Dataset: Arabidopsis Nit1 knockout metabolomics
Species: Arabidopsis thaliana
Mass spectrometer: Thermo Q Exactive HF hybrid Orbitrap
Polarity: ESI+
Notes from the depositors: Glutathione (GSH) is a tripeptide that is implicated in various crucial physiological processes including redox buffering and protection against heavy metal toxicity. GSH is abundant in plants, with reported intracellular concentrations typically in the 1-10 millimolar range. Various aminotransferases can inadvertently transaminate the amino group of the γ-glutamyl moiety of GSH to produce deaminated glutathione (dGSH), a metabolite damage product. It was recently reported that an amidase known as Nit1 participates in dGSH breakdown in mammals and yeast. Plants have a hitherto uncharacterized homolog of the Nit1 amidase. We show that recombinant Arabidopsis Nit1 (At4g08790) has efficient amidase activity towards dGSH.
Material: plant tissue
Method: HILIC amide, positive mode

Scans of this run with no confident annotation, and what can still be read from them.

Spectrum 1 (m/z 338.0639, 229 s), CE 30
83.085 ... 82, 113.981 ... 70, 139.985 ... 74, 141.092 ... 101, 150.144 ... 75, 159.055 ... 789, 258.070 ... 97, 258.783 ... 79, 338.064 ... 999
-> Small ions: 159.055 C9H7N2O+, 83.085 C6H11+.

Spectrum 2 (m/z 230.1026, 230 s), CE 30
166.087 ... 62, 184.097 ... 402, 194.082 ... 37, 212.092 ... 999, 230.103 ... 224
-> Likely 1-(4-carboxybutanoyl)pyrrolidine-2-carboxylic acid, O=C(O)CCCC(=O)N1CCCC1C(=O)O (C10H15NO5, [M+H]+). Confidence 0.70.
Candidates for C10H15NO5 [M+H]+, with the chance of each: 70% 1-(4-carboxybutanoyl)pyrrolidine-2-carboxylic acid, O=C(O)CCCC(=O)N1CCCC1C(=O)O; 3% 1-[(3R)-3-carboxybutanoyl]pyrrolidine-2-carboxylic acid, CC(CC(=O)N1CCCC1C(=O)O)C(=O)O; 27% something else
Peak formulas, by exact mass: 166.087 C9H12NO2+; 184.097 C9H14NO3+; 212.092 C10H14NO4+; 230.103 C10H16NO5+ precursor

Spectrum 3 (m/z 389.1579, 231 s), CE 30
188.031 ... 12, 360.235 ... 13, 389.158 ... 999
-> Composition C16H30KO8+; not identified further. This ion alone may not settle the call.
